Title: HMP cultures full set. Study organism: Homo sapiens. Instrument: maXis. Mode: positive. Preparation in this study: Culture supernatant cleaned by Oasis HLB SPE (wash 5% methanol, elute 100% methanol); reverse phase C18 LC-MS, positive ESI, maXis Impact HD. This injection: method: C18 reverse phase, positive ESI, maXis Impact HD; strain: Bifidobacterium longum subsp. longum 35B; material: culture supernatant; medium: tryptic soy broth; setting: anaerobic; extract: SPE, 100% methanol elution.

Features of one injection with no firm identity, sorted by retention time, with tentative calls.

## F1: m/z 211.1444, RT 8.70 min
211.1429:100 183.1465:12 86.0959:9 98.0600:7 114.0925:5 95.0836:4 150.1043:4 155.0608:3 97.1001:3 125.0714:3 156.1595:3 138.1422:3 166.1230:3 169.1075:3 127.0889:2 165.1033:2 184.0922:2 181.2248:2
Ion formula C11H19N2O2+; adduct and structure open.

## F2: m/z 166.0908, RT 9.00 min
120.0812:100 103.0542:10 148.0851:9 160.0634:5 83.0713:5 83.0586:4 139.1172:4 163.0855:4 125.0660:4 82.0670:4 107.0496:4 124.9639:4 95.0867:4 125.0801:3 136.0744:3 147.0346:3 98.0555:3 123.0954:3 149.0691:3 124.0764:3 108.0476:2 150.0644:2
No confident match or formula.

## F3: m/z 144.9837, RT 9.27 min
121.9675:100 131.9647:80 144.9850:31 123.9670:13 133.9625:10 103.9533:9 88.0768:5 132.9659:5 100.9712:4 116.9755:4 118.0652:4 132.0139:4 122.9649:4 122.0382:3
Tentative composition C5H2N2NaS+. This scan alone may not settle the call. Some main peaks are unassigned, so the spectrum may be mixed.

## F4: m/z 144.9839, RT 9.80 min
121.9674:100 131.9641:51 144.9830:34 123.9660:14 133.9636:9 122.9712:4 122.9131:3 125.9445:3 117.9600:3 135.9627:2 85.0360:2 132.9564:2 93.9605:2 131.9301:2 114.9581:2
Tentative composition C5H2N2NaS+. This scan alone may not settle the call. Some main peaks are unassigned, so the spectrum may be mixed.

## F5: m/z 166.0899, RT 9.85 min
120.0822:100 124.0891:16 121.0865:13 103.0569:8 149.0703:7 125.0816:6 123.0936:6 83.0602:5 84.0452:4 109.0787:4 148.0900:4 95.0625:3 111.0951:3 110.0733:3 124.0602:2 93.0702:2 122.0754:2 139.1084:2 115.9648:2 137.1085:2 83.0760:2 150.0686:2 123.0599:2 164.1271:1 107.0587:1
Tentative composition C6H16NO2S+. This scan alone may not settle the call.

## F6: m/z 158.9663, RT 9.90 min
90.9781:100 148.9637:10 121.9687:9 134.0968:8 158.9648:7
Likely inorganic or metal-containing ion. This scan alone may not settle the call.

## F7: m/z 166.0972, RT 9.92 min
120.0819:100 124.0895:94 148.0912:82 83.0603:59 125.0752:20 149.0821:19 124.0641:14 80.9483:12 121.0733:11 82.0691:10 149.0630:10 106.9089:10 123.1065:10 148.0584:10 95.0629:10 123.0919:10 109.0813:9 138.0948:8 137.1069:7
Ion formula C8H12N3O+; adduct and structure open. This scan alone may not settle the call.

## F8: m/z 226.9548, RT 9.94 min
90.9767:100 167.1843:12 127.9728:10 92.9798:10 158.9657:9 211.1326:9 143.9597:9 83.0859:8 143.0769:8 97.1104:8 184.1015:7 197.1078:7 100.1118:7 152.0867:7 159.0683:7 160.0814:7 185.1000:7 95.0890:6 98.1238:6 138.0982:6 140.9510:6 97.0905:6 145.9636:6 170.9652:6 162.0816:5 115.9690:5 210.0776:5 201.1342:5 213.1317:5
Tentative composition C4H5Cl2N4OS+. This scan alone may not settle the call. Some main peaks are unassigned, so the spectrum may be mixed.

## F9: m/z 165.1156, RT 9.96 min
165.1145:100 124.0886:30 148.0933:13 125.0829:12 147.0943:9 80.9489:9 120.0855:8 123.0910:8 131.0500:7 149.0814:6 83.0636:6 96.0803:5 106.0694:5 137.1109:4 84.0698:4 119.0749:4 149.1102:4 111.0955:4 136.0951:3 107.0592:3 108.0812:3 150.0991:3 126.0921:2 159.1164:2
By mass alone: 126.0921 C7H12NO+, 108.0812 C7H10N+, 96.0803 C6H10N+.

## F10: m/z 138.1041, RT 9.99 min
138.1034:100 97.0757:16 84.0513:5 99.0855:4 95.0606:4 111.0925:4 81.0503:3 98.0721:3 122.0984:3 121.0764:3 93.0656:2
Precursor loses NH3 to 121.0764, HCN to 111.0925. By mass alone: 111.0925 C6H11N2+, 97.0757 C5H9N2+, 95.0606 C5H7N2+.
